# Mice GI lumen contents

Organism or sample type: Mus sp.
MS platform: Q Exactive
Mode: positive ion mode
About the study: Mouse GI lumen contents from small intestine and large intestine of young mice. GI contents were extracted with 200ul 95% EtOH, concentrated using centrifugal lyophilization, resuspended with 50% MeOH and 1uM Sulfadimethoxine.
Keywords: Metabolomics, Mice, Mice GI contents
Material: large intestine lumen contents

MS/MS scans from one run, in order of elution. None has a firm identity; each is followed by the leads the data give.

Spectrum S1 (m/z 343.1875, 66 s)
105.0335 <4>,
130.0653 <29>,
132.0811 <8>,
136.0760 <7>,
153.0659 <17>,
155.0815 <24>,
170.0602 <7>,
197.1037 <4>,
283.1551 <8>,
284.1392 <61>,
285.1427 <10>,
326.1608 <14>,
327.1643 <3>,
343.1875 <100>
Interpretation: [M+H]+ of C17H22N6O2; a weak lead is NC(N)=NCCCC1NC(=O)C(Cc2c[nH]c3ccccc23)NC1=O or something close to it. Class: Indoles and derivatives.
Possible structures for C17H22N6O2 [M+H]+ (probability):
  NC(N)=NCCCC1NC(=O)C(Cc2c[nH]c3ccccc23)NC1=O (54%)
  other (46%)
Peaks:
  m/z 343.1875 C17H23N6O2+ precursor
  m/z 326.1608 C17H20N5O2+
  m/z 284.1392 C16H18N3O2+
  m/z 283.1551 C16H19N4O+
  m/z 197.1037 C8H13N4O2+
  m/z 170.0602 C11H8NO+
  m/z 155.0815 C7H11N2O2+
  m/z 153.0659 C7H9N2O2+
  m/z 136.0760 C8H10NO+
  m/z 132.0811 C9H10N+
  m/z 130.0653 C9H8N+
  m/z 105.0335 C7H5O+

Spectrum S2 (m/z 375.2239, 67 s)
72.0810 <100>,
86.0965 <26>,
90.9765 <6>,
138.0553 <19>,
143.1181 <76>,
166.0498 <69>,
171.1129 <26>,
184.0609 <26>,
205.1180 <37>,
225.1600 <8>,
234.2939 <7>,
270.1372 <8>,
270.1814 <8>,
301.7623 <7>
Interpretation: Tentative composition C16H31N4O6+.
Peaks:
  m/z 270.1814 C13H24N3O3+
  m/z 225.1600 C12H21N2O2+
  m/z 205.1180 C8H17N2O4+
  m/z 184.0609 C8H10NO4+
  m/z 171.1129 C8H15N2O2+
  m/z 166.0498 C8H8NO3+
  m/z 143.1181 C7H15N2O+
  m/z 138.0553 C7H8NO2+
  m/z 86.0965 C5H12N+
  m/z 72.0810 C4H10N+

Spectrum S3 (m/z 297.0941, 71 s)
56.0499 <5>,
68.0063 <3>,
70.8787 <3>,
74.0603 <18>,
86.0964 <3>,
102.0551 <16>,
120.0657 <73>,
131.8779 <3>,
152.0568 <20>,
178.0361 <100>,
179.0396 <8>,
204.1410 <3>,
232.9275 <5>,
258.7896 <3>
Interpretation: Low-mass fragments fit 120.0657 C4H10NO3+, 102.0551 C4H8NO2+, 74.0603 C3H8NO+, 56.0499 C3H6N+.

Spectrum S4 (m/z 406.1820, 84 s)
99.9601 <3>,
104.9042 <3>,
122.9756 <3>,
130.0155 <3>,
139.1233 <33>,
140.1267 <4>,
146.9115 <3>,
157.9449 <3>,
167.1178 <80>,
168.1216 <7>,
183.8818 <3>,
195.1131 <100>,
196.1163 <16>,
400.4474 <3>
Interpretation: Low-mass fragments fit 167.1178 C9H15N2O+, 139.1233 C8H15N2+.

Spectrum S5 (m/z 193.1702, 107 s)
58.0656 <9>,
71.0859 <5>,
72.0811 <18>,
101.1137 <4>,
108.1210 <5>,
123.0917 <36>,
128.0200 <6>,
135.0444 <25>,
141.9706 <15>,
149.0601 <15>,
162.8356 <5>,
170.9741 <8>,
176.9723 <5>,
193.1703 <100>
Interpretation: Tentative composition C12H21N2+. The call may need more than this one scan.

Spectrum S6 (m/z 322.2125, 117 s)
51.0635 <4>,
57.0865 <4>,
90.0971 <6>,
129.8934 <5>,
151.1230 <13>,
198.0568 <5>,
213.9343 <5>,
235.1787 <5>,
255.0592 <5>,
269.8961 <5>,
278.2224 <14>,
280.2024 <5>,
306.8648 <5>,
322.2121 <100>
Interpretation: Tentative composition C17H28N3O3+.

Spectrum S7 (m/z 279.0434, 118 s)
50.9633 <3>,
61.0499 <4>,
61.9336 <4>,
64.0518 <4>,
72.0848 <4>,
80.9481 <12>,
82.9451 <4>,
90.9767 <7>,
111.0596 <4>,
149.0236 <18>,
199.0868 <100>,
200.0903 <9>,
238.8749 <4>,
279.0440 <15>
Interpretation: Tentative composition C12H11N2O4S+.
Peaks:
  m/z 279.0440 C12H11N2O4S+ precursor
  m/z 199.0868 C12H11N2O+
  m/z 149.0236 C8H5O3+

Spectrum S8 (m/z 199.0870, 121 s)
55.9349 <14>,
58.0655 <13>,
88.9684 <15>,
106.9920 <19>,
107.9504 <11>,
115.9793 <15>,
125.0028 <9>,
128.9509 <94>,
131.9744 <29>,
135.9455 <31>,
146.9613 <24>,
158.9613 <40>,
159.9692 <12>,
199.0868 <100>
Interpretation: Low-mass fragments fit 58.0655 C3H8N+.

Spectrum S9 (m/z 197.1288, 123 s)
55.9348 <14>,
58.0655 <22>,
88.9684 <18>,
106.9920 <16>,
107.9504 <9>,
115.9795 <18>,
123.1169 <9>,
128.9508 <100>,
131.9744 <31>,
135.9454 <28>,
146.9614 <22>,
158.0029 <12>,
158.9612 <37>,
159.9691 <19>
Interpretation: Low-mass fragments fit 123.1169 C9H15+, 58.0655 C3H8N+.

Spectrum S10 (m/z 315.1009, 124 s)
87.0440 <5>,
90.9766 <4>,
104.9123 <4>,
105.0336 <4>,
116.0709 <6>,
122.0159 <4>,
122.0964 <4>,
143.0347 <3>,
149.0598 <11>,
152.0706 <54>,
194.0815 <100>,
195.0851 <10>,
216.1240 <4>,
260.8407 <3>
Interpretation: C13H19N2O5S+; most likely C13H18N2O5S as [M+H]+. No structure assigned.
Peaks:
  m/z 194.0815 C10H12NO3+
  m/z 152.0706 C8H10NO2+
  m/z 149.0598 C9H9O2+
  m/z 116.0709 C5H10NO2+
  m/z 105.0336 C7H5O+
  m/z 87.0440 C4H7O2+

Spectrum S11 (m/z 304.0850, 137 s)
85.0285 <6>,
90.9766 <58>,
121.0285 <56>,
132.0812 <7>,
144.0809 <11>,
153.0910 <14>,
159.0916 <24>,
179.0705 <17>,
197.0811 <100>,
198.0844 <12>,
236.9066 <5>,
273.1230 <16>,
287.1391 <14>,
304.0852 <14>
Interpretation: Low-mass fragments fit 159.0916 C10H11N2+, 144.0809 C10H10N+, 132.0812 C9H10N+, 85.0285 C4H5O2+. Commonly read as 159.0916 (tryptophan immonium), though other structures fit.

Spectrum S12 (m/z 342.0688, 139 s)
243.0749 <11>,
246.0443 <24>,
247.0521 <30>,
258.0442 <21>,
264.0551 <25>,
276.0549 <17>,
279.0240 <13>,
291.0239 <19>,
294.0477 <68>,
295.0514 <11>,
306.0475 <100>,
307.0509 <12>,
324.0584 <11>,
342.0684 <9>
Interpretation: Neutral losses: H2O to 324.0584, 2 H2O to 306.0475.

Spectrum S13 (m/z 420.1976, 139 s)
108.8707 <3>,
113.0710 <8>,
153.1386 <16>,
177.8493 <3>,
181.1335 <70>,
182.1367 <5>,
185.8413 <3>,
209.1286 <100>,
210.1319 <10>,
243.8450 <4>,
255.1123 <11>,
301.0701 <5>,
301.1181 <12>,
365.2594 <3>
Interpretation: Formula candidates: C17H30N3O9+, score 0.38. Low-mass fragments fit 153.1386 C9H17N2+, 113.0710 C5H9N2O+.

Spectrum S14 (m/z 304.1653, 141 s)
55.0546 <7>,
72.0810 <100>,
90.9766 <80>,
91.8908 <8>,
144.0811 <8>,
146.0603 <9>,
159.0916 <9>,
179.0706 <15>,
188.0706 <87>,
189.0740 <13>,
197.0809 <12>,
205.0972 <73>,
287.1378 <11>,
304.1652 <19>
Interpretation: [M+H]+ of C16H21N3O3; probably Val-trp, CC(C)C(N)C(=O)NC(Cc1c[nH]c2ccccc12)C(=O)O or a near isomer. Class: Carboxylic acids and derivatives.
Possible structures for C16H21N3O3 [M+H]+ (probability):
  Val-trp, CC(C)C(N)C(=O)NC(Cc1c[nH]c2ccccc12)C(=O)O (83%)
  other (17%)
Peaks:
  m/z 304.1652 C16H22N3O3+ precursor
  m/z 205.0972 C11H13N2O2+
  m/z 188.0706 C11H10NO2+
  m/z 179.0706 C10H11O3+
  m/z 159.0916 C10H11N2+
  m/z 146.0603 C9H8NO+
  m/z 144.0811 C10H10N+
  m/z 72.0810 C4H10N+
  m/z 55.0546 C4H7+

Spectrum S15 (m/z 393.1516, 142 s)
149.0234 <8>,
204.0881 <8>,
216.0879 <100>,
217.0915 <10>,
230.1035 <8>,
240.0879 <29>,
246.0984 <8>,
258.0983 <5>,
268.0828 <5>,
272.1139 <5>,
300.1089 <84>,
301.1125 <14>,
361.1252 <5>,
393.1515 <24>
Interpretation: Tentatively COC(=O)NC(C(=O)OC)C(O)Cc1c(C)nc2n(C)c3nc[nH]c3c(=O)n12 (C16H20N6O6, [M+H]+).
Possible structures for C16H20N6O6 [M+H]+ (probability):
  COC(=O)NC(C(=O)OC)C(O)Cc1c(C)nc2n(C)c3nc[nH]c3c(=O)n12 (67%)
  COC(=O)NC(CC(O)c1c(C)nc2n(C)c3nc[nH]c3c(=O)n12)C(=O)OC (in silico) (3%)
  other (30%)
Peaks:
  m/z 393.1515 C16H21N6O6+ precursor
  m/z 361.1252 C15H17N6O5+
  m/z 300.1089 C14H14N5O3+
  m/z 246.0984 C11H12N5O2+
  m/z 240.0879 C12H10N5O+
  m/z 230.1035 C11H12N5O+
  m/z 216.0879 C10H10N5O+
  m/z 204.0881 C9H10N5O+
  m/z 149.0234 C8H5O3+
